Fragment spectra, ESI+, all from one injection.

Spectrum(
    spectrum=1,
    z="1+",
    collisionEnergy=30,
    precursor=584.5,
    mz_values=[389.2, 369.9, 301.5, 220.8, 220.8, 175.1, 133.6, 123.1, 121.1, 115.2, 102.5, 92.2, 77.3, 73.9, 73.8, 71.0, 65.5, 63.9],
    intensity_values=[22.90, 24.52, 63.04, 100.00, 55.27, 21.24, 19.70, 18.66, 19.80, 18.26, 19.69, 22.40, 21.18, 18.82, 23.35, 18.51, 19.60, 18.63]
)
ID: Ion formula C30H66NO9+; adduct and structure open. A better scan would help confirm this. Retention time: 403 s.

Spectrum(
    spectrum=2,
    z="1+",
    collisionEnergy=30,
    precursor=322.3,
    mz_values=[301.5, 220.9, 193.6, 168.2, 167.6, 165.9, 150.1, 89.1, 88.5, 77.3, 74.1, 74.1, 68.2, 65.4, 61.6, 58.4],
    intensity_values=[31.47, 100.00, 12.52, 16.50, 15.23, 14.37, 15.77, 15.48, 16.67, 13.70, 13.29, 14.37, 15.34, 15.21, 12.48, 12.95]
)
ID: Likely siloxane background ion. A better scan would help confirm this. (p = 0.93). Retention time: 404 s.

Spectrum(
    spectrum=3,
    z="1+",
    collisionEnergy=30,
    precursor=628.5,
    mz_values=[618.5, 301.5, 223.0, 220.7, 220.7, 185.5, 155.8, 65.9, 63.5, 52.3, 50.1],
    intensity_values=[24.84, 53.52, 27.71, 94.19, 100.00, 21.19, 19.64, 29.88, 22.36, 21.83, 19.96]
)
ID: Ion formula C32H70NO10+; adduct and structure open. A better scan would help confirm this. Retention time: 405 s.

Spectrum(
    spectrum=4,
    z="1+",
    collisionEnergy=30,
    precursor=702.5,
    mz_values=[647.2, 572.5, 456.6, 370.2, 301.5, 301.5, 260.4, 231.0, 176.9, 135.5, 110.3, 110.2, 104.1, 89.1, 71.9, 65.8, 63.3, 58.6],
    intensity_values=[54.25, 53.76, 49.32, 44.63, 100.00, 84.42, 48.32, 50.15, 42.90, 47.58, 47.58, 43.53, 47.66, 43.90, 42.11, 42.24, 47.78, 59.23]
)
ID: Likely siloxane background ion. A better scan would help confirm this. (p = 0.93) The spectrum may be mixed. Retention time: 403 s.

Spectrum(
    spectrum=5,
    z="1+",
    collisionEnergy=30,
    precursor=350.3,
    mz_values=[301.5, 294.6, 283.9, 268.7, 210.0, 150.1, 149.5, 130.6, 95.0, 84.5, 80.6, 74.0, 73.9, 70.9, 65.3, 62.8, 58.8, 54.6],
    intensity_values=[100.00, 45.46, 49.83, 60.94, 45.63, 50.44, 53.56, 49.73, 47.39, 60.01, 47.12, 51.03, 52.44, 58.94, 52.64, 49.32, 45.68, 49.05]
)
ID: Tentative composition C19H44NO4+. A better scan would help confirm this. Retention time: 406 s.

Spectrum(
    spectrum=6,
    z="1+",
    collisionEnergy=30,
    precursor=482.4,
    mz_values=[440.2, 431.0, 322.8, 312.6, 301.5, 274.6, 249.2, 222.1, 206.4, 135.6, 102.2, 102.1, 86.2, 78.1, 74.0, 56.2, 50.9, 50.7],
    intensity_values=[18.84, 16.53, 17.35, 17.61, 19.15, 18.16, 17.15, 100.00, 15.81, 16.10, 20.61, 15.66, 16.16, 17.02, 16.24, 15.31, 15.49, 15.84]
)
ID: Ion formula C25H56NO7+; adduct and structure open. A better scan would help confirm this. Retention time: 407 s.

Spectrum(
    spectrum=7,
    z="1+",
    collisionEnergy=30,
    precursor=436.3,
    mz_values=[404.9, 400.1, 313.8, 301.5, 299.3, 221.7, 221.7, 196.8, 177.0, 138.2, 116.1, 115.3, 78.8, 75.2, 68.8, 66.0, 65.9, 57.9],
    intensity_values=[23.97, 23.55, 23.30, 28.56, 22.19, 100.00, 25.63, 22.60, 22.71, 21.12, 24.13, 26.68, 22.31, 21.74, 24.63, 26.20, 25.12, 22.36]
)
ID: Ion formula C26H46NO4+; adduct and structure open. A better scan would help confirm this. Retention time: 406 s.

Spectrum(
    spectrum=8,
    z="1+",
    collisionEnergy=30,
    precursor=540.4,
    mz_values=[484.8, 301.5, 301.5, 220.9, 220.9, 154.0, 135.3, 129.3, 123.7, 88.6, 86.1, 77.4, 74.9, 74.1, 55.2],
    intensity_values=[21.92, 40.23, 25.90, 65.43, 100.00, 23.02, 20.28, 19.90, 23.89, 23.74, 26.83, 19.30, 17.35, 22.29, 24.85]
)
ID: Ion formula C28H62NO8+; adduct and structure open. A better scan would help confirm this. Retention time: 403 s.

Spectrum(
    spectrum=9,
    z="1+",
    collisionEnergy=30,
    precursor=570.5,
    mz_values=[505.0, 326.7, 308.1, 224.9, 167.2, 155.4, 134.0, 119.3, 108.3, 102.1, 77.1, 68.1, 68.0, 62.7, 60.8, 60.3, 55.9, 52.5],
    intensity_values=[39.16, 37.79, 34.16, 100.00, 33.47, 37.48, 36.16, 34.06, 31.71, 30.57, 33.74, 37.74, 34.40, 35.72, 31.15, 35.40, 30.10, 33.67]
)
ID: Ion formula C29H64NO9+; adduct and structure open. A better scan would help confirm this. Retention time: 404 s.

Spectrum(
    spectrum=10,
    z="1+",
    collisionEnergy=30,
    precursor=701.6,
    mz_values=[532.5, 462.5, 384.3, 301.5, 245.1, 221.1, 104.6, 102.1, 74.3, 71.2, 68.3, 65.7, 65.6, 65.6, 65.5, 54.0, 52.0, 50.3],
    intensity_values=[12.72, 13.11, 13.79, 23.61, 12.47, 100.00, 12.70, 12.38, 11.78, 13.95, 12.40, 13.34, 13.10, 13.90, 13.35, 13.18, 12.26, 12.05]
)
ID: Ion formula C42H82N2NaO4+; adduct and structure open. Another ion of the same compound would help confirm this. Retention time: 403 s.

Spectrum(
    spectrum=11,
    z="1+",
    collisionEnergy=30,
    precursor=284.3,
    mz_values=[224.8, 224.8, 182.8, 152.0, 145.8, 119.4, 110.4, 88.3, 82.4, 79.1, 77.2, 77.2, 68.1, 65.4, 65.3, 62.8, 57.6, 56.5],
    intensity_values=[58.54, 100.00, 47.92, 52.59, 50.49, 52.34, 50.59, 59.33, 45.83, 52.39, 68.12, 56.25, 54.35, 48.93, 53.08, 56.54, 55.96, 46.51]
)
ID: Tentative composition C18H38NO+. Another ion of the same compound would help confirm this. Retention time: 406 s.

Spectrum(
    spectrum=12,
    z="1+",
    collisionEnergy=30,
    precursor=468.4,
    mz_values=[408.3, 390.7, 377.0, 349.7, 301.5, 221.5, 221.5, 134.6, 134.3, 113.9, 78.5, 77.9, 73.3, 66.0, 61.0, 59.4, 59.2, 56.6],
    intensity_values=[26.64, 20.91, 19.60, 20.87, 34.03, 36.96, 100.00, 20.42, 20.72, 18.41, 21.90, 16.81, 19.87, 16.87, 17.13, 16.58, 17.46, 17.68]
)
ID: Tentative composition C24H54NO7+. A better scan would help confirm this. Retention time: 407 s.

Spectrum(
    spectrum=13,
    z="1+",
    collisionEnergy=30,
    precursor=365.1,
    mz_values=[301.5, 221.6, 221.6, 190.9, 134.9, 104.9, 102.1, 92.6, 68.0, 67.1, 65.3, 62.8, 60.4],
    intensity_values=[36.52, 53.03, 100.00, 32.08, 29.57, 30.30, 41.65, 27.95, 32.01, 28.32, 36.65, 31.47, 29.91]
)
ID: Tentative composition C20H22NaO5+. Another ion of the same compound would help confirm this. Retention time: 406 s.

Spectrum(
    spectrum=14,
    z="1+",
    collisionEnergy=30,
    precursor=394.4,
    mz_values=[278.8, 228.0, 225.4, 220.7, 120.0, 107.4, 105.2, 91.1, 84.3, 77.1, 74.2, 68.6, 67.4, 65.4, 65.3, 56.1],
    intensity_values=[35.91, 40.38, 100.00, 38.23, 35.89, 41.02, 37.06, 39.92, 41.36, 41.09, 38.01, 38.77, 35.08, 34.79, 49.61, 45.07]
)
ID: Ion formula C21H48NO5+; adduct and structure open. A better scan would help confirm this. Retention time: 407 s.

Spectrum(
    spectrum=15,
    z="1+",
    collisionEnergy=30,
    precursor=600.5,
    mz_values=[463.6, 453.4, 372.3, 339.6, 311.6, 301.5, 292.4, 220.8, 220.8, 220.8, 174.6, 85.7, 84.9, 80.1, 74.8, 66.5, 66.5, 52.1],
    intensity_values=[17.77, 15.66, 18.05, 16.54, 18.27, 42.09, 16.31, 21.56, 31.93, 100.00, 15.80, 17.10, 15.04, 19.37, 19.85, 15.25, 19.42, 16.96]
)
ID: Ion formula C30H66NO10+; adduct and structure open. A better scan would help confirm this. Retention time: 403 s.

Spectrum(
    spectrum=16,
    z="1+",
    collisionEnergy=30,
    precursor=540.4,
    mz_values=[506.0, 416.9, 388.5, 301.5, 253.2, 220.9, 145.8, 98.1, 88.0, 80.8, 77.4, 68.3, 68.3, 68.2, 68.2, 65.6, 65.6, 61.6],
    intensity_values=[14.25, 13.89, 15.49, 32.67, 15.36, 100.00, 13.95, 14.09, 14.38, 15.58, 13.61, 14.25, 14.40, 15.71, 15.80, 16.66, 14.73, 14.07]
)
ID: Ion formula C28H62NO8+; adduct and structure open. A better scan would help confirm this. Retention time: 409 s.

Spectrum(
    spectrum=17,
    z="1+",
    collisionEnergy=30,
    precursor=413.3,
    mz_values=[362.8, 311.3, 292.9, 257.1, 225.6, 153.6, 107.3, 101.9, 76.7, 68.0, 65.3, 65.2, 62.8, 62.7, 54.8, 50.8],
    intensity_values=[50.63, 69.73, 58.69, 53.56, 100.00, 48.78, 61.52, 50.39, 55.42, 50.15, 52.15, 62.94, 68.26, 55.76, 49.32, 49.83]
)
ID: Tentative composition C24H38NaO4+. A better scan would help confirm this. Retention time: 402 s.

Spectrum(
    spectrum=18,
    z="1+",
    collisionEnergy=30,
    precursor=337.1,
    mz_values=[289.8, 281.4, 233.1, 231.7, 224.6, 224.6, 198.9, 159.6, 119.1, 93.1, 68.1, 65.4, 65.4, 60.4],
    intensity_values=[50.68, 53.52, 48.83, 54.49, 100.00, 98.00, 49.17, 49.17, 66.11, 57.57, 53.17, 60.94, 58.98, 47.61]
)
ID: Tentative composition C18H18NaO5+. Another ion of the same compound would help confirm this. Retention time: 408 s.

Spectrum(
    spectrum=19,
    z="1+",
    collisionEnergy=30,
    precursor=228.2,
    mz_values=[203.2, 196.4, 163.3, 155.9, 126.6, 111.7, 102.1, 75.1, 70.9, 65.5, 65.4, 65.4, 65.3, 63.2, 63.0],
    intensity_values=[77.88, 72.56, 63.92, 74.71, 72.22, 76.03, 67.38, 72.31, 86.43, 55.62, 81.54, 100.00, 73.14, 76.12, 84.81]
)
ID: Ion formula C13H26NO2+; adduct and structure open. A better scan would help confirm this. Retention time: 403 s.

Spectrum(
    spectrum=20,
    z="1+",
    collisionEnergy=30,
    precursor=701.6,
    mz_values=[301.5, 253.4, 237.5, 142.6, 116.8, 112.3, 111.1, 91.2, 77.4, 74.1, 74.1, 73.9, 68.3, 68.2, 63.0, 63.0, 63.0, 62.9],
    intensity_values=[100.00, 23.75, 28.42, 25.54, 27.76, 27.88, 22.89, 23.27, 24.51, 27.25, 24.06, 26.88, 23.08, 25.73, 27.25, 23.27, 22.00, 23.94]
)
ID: Tentative composition C42H82N2NaO4+. Another ion of the same compound would help confirm this. Retention time: 408 s.

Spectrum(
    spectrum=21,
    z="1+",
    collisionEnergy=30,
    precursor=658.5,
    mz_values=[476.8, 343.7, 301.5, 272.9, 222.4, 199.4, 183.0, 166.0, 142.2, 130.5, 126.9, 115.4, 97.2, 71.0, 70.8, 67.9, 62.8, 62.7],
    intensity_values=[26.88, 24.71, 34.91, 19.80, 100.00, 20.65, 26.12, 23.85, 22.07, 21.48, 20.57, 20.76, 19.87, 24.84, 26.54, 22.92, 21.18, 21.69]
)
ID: Ion formula C33H72NO11+; adduct and structure open. A better scan would help confirm this. Retention time: 406 s.

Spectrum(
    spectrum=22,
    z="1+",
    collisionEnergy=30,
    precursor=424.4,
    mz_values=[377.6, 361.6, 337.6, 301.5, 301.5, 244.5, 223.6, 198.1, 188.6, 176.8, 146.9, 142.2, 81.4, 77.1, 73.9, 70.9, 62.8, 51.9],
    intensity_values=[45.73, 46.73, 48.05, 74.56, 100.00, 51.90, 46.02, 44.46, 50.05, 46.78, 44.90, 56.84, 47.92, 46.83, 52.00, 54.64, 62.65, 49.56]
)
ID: Ion formula C22H50NO6+; adduct and structure open. A better scan would help confirm this. Retention time: 407 s.

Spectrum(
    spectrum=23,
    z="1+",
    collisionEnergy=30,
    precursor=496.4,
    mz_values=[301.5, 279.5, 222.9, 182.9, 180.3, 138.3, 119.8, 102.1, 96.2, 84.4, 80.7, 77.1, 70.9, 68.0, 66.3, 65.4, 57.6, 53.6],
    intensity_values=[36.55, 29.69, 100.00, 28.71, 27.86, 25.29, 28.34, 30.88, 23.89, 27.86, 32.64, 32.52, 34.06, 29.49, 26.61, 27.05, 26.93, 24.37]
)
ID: Ion formula C26H58NO7+; adduct and structure open. A better scan would help confirm this. Retention time: 407 s.

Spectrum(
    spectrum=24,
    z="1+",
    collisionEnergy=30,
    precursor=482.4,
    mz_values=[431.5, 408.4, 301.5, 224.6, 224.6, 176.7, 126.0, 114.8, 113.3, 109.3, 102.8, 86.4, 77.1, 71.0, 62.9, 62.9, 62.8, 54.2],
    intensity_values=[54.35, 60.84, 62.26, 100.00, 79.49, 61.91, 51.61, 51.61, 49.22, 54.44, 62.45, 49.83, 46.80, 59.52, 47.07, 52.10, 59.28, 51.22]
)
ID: Ion formula C25H56NO7+; adduct and structure open. A better scan would help confirm this. Retention time: 402 s.

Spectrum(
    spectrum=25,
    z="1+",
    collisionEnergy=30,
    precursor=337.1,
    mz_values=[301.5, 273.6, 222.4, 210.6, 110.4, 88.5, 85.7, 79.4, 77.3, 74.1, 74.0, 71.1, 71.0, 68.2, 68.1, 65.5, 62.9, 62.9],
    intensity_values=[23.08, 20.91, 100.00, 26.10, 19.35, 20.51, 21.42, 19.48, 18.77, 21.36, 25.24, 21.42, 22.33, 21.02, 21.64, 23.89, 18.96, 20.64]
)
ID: Tentative composition C18H18NaO5+. Another ion of the same compound would help confirm this. Retention time: 402 s.

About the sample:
Instrument: Thermo Q Exactive HF-X Orbitrap
Run details: run type: pooled QC; method: reversed phase C30, polarity switching; sample source: Plasma VLDL Fraction; sec fraction: QC Pool; material: Blood (plasma); chromatography: Reversed phase; Thermo Accucore C30 (150 x 2.1 mm, 2.6 µm)
Title: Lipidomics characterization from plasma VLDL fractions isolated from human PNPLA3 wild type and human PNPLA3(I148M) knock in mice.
